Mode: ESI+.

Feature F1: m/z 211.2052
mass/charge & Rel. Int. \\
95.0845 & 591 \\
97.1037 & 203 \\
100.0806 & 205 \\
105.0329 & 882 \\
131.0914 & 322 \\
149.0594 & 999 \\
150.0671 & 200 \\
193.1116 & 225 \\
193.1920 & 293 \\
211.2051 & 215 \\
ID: Ion formula probably C14H27O+. Some main peaks are unassigned, so the spectrum may be mixed. RT 7.0 min.

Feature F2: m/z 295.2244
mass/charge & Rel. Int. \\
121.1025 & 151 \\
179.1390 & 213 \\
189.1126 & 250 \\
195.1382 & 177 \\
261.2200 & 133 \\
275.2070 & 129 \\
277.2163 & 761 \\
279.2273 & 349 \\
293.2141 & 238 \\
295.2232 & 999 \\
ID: Losses from the precursor: H2O to 277.2163. By mass alone: 121.1025 C9H13+. RT 7.0 min.

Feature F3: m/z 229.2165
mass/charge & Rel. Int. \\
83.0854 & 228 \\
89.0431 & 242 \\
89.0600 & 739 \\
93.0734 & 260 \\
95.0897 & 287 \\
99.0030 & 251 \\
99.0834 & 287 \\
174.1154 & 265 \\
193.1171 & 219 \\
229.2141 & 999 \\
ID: Composition C14H29O2+; not identified further. A better scan would help confirm this. RT 7.0 min.

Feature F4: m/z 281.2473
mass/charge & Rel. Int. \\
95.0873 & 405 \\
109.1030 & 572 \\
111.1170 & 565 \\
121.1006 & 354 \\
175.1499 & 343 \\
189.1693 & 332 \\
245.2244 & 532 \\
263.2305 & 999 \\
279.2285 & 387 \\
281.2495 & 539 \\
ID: Ion formula probably C18H33O2+. Some main peaks are unassigned, so the spectrum may be mixed. RT 7.0 min.

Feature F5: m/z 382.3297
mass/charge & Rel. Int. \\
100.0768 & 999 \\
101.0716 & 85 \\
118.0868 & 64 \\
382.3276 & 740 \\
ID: Likely formula C23H43NO3 ([M+H]+, ion C23H44NO3+). RT 7.1 min.
Peaks: 100.0768 C5H10NO+ | 118.0868 C5H12NO2+ | 382.3276 precursor

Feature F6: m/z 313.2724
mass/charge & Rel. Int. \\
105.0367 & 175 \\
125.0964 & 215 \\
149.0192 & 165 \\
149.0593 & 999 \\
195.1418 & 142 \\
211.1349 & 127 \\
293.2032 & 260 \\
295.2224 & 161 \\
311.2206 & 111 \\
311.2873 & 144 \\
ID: Composition C19H37O3+; not identified further. A better scan would help confirm this. RT 7.1 min.

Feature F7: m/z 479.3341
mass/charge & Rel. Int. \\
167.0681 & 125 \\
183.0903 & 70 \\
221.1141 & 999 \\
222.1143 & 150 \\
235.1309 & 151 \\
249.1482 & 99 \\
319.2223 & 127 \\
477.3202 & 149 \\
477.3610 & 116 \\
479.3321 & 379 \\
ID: Likely formula C26H48O6 ([M+Na]+, ion C26H48NaO6+). A better scan would help confirm this. RT 7.1 min.
Peaks: 167.0681 C7H12NaO3+ | 221.1141 C11H18NaO3+ | 319.2223 C18H32NaO3+ | 479.3321 precursor

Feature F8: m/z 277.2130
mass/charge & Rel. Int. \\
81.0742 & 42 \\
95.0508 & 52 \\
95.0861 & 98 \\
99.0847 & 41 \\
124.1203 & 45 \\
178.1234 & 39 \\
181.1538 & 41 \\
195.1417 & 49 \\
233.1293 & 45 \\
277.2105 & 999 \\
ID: By mass alone: 95.0861 C7H11+. RT 7.1 min.

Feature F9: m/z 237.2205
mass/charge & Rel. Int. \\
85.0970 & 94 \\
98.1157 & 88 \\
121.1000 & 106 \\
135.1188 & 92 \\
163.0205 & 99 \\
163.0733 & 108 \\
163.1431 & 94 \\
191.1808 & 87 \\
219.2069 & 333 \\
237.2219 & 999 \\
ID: Ion formula probably C16H29O+. RT 7.2 min.

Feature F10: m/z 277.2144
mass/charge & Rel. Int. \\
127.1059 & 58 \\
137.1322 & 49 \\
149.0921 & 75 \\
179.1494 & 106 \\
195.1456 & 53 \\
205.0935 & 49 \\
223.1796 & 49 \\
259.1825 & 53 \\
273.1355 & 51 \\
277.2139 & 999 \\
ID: Composition C18H29O2+; not identified further. A better scan would help confirm this. RT 7.2 min.

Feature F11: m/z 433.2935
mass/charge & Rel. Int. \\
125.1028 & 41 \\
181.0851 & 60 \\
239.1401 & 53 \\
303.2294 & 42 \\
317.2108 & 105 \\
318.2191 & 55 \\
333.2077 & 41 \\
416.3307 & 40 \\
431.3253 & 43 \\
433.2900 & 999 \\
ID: Ion formula probably C24H42NaO5+. This ion alone may not settle the call. RT 7.2 min.

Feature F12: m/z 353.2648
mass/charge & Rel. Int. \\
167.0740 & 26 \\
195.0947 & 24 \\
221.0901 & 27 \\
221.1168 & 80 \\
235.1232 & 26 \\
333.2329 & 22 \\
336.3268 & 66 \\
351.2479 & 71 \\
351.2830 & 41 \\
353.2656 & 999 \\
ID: Composition C19H38NaO4+; not identified further. This ion alone may not settle the call. RT 7.2 min.

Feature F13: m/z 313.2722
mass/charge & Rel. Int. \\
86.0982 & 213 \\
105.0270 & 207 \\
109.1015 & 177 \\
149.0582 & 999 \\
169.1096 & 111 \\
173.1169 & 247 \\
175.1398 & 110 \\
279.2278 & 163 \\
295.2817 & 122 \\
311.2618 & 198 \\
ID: By mass alone: 86.0982 C5H12N+. RT 7.2 min.

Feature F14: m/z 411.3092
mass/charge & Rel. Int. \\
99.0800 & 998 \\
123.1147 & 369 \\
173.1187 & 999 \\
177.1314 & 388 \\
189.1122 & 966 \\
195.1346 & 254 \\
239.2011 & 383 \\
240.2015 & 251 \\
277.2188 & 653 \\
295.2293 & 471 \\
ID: Ion formula probably C24H43O5+. RT 7.2 min.
Peaks: 99.0800 C6H11O+ | 173.1187 C9H17O3+ | 189.1122 C9H17O4+ | 239.2011 C15H27O2+ | 277.2188 C18H29O2+ | 295.2293 C18H31O3+
Structure candidates, most likely first: Sorbitan monooleate, CCCCCCCCC=CCCCCCCCC(=O)OCC(O)C1OCC(O)C1O as [M+H-H2O]+: 0.08 | CCCCCC(=O)OCC1(CO)CCC(=CCC(CC(C)C)CC(C)C)C(=O)O1 as [M+H]+: 0.04 | not listed: 0.88

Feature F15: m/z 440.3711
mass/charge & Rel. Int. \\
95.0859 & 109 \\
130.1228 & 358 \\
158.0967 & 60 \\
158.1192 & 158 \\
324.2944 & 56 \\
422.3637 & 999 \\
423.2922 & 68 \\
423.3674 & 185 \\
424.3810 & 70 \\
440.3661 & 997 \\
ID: Losses from the precursor: H2O to 422.3637. By mass alone: 158.1192 C8H16NO2+, 95.0859 C7H11+. RT 7.2 min.

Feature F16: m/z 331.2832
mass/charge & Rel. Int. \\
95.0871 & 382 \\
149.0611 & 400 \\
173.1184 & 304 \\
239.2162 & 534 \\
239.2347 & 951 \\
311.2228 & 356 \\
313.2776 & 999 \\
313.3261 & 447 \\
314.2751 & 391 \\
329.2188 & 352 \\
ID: Ion formula probably C19H39O4+. Some main peaks are unassigned, so the spectrum may be mixed. RT 7.2 min.

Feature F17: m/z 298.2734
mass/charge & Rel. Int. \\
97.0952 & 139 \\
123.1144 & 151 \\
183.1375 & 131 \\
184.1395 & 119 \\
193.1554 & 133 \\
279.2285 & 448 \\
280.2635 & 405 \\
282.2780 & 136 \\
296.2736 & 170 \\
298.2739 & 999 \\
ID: Ion formula probably C18H36NO2+. RT 7.2 min.

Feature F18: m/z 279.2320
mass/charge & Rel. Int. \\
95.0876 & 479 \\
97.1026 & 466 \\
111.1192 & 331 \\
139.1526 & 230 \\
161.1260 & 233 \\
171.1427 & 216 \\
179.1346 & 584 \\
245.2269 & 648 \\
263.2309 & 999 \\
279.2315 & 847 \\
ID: Ion formula probably C18H31O2+. Some main peaks are unassigned, so the spectrum may be mixed. RT 7.3 min.

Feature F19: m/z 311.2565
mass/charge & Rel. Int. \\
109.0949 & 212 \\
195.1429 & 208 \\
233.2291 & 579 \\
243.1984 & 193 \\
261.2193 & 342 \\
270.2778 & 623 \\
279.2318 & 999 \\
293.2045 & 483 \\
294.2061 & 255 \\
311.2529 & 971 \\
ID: Losses from the precursor: CH4O to 279.2318. RT 7.3 min.

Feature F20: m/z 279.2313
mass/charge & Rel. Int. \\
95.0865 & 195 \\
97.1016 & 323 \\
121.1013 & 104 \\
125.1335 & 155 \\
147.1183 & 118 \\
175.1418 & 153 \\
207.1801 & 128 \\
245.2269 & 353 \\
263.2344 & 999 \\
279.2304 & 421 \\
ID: Composition C18H31O2+; not identified further. RT 7.4 min.

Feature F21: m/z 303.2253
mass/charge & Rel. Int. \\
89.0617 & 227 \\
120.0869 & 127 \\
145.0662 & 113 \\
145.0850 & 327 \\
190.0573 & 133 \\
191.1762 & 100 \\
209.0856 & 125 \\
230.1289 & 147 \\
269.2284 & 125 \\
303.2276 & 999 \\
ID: Ion formula probably C18H32NaO2+. This ion alone may not settle the call. RT 7.4 min.

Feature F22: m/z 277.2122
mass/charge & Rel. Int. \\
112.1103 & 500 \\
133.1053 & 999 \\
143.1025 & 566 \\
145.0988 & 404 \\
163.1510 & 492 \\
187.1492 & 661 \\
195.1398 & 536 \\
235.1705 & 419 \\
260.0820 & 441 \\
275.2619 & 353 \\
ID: Ion formula probably C18H29O2+. A better scan would help confirm this. RT 7.4 min.

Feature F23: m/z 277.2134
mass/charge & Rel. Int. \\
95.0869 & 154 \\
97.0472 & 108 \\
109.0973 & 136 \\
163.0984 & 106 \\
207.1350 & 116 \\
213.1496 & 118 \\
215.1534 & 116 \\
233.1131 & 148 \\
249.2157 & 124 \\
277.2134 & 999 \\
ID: Ion formula probably C18H29O2+. A better scan would help confirm this. RT 7.4 min.

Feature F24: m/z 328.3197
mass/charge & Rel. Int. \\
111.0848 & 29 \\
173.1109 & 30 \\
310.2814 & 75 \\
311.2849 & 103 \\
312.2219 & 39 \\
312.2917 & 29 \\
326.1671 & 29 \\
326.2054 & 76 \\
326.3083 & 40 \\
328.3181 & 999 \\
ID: Ion formula probably C20H42NO2+. RT 7.4 min.

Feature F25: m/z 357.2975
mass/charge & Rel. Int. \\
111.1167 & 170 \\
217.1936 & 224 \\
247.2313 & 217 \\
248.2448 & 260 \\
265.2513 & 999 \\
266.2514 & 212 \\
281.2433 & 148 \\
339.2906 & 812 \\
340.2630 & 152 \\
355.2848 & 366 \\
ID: Composition C21H41O4+; not identified further. RT 7.4 min.

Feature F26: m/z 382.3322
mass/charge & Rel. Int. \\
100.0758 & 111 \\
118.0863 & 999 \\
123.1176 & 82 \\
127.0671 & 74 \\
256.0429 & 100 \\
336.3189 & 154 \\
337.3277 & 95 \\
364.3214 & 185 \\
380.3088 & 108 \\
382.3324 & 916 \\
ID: Likely formula C23H43NO3 ([M+H]+, ion C23H44NO3+). Likely class: Carboxylic acids and derivatives. RT 7.5 min.
Peaks: 100.0758 C5H10NO+ | 118.0863 C5H12NO2+ | 123.1176 C9H15+ | 364.3214 C23H42NO2+ | 382.3324 precursor

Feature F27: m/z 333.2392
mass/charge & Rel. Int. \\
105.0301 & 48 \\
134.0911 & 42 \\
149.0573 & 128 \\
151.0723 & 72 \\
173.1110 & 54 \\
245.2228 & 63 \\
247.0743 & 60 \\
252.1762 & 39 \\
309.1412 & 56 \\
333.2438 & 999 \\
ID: Ion formula probably C19H34NaO3+. This ion alone may not settle the call. RT 7.5 min.

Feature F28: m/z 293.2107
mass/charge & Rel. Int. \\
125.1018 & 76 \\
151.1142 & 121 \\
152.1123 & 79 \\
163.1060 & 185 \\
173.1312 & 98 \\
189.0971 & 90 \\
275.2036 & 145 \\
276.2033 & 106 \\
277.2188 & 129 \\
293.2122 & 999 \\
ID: Ion formula probably C18H29O3+. A better scan would help confirm this. RT 7.5 min.

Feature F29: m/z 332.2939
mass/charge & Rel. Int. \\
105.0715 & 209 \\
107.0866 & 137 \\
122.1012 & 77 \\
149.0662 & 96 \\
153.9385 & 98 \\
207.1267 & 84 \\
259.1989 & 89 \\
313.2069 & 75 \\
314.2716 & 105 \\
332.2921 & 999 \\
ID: Composition C22H38NO+; not identified further. A better scan would help confirm this. RT 7.6 min.

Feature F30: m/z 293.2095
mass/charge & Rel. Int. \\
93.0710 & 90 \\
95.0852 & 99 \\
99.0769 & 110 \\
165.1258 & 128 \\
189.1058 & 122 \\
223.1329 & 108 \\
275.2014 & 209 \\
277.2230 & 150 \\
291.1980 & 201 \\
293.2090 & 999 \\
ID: Ion formula probably C18H29O3+. RT 7.6 min.

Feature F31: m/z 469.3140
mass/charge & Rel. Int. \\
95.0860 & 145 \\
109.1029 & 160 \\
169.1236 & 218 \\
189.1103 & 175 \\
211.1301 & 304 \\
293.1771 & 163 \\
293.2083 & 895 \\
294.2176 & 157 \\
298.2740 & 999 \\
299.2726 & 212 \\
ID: By mass alone: 109.1029 C8H13+, 95.0860 C7H11+. RT 7.6 min.

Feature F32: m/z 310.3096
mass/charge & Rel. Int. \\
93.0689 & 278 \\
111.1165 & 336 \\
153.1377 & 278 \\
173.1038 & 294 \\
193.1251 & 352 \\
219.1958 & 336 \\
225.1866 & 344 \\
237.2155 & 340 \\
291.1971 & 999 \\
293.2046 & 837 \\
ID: By mass alone: 111.1165 C8H15+. RT 7.6 min.

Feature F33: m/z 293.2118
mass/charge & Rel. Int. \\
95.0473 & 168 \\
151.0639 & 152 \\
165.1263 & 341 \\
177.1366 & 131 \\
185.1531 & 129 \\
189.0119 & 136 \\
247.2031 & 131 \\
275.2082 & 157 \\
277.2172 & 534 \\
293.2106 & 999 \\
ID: Ion formula probably C18H29O3+. A better scan would help confirm this. RT 7.6 min.

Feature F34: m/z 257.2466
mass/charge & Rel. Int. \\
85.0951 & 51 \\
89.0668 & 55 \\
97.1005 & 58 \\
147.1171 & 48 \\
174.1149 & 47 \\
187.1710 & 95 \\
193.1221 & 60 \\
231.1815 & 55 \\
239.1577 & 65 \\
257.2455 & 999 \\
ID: Composition C16H33O2+; not identified further. A better scan would help confirm this. RT 7.7 min.

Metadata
Organism or sample type: Homo sapiens
Instrument: maXis
This injection: clinical group: deceased; method: reverse phase C18, positive ESI, maXis II; treatment: decomposition of donor body outdoors; material: skin swab; extract: 80% methanol
Dataset: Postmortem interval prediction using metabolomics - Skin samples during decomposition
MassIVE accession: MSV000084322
